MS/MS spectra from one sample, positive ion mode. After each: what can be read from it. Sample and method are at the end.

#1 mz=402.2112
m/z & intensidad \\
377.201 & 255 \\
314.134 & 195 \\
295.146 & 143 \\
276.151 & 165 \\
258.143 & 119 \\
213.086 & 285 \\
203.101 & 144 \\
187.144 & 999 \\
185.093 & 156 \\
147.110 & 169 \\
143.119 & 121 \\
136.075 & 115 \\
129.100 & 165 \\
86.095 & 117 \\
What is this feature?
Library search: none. No confident formula. Fragments with one fitting formula: 143.119 C7H15N2O+. Elutes at 165 s.

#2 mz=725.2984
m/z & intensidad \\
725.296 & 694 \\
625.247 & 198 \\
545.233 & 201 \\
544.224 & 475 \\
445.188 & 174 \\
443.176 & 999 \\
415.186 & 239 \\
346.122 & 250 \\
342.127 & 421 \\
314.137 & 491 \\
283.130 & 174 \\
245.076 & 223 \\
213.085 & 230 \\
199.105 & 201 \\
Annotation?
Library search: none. No confident formula. Mass differences fit C6H12O6 to 545.233. Elutes at 176 s.

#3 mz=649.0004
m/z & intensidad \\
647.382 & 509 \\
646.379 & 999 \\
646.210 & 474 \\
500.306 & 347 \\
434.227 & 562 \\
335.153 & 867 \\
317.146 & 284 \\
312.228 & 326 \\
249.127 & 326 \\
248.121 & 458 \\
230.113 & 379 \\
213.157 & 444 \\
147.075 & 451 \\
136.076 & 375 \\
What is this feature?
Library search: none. No confident formula. Elutes at 180 s.

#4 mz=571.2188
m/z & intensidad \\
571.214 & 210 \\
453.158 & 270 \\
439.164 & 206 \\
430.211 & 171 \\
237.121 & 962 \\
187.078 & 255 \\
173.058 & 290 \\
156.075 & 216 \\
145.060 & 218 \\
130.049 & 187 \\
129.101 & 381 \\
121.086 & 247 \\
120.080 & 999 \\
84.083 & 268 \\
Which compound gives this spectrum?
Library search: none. No confident formula. Fragments with one fitting formula: 145.060 C5H9N2O3+. Elutes at 191 s.

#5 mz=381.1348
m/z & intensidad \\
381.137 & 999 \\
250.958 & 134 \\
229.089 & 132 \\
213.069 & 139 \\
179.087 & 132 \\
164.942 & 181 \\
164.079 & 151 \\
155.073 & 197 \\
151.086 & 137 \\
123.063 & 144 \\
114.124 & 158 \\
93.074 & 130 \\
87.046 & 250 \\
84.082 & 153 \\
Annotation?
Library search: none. No confident formula. Fragments with one fitting formula: 84.082 C5H10N+. Possible markers: 84.082 (lysine or pipecolate immonium). Elutes at 262 s.

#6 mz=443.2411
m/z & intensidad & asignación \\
375.033 & 103 &  \\
354.911 & 144 &  \\
309.186 & 99 &  \\
272.233 & 225 &  \\
271.226 & 999 & C16H31O3+ \\
266.905 & 105 &  \\
258.848 & 122 &  \\
216.201 & 130 &  \\
215.228 & 146 &  \\
215.059 & 113 &  \\
143.109 & 134 &  \\
133.064 & 182 & C9H9O+ \\
95.084 & 164 &  \\
85.104 & 136 &  \\
Annotation?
Likely the lipid LPG 13:0 (C19H39O9P, [M+H]+). Elutes at 343 s.

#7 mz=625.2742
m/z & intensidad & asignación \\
623.039 & 90 &  \\
622.026 & 260 &  \\
559.015 & 56 &  \\
541.006 & 48 &  \\
301.261 & 56 &  \\
300.307 & 68 &  \\
300.261 & 136 &  \\
299.259 & 999 & C18H35O3+ \\
243.234 & 88 & C15H31O2+ \\
155.011 & 85 &  \\
136.071 & 46 &  \\
123.118 & 67 & C9H15+ \\
111.118 & 51 & C8H15+ \\
83.083 & 48 &  \\
Which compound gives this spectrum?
Likely formula C24H50O14P2 ([M+H]+, ion C24H51O14P2+). Elutes at 353 s.
Chance of each structure for C24H50O14P2 [M+H]+: CCC(C)CCCCCCCCCCC(=O)OCC(O)COP(=O)(O)OCC(O)COP(=O)(O)OCC(O)CO (in silico), p=9%; CC(C)CCCCCCCCCCCC(=O)OCC(O)COP(=O)(O)OCC(O)COP(=O)(O)OCC(O)CO (in silico), p=5%; CCCCCCCCCCCCCCC(=O)OCC(O)COP(=O)(O)OCC(O)COP(=O)(O)OCC(O)CO (in silico), p=4%; none of these, p=82%

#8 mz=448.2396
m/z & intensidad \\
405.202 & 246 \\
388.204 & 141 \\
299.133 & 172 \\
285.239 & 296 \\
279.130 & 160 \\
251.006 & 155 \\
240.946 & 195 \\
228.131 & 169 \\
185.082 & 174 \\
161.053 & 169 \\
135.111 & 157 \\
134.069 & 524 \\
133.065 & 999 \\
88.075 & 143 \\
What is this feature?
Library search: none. No confident formula. Fragments with one fitting formula: 88.075 C4H10NO+. Elutes at 364 s.

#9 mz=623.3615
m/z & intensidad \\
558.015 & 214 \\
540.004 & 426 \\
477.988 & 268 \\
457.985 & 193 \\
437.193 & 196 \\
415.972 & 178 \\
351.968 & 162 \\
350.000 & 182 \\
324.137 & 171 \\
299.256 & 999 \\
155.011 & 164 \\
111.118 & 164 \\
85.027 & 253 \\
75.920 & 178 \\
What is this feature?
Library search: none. No confident formula. Mass differences fit C12H20O10 to 299.256. Fragments with one fitting formula: 111.118 C8H15+. Elutes at 372 s.

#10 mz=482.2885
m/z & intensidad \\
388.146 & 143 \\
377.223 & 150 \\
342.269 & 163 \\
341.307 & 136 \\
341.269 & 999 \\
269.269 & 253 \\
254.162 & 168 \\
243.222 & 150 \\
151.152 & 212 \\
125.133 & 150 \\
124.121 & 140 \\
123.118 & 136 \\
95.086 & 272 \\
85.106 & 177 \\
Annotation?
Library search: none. Tentative formulas, best first: C22H45NO8P+, score 0.24. Mass differences fit C2H8NO4P to 341.269. Fragments with one fitting formula: 125.133 C9H17+, 123.118 C9H15+, 95.086 C7H11+. Elutes at 398 s.

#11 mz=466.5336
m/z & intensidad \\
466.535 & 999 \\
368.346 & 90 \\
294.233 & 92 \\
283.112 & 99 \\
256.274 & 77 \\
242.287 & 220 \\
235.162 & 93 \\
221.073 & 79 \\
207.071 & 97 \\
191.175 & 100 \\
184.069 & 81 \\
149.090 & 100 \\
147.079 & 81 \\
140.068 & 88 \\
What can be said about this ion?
Tentative composition C32H68N+. A better scan would help confirm this. Elutes at 536 s.

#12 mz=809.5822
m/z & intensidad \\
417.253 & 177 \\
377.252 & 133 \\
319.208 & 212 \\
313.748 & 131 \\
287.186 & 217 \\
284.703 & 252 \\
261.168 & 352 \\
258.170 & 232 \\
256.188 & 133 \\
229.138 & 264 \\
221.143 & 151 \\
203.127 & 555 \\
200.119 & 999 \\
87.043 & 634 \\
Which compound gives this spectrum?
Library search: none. No confident formula. Fragments with one fitting formula: 87.043 C4H7O2+. Elutes at 638 s.

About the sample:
Study organism: Homo sapiens
Acquired on: maXis
Study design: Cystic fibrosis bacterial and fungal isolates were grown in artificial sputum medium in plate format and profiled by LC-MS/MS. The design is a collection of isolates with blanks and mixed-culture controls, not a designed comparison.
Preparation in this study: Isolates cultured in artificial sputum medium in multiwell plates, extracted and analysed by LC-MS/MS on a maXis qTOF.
Medium: artificial sputum medium
Material: culture
Dataset: CF Strains ASM Media
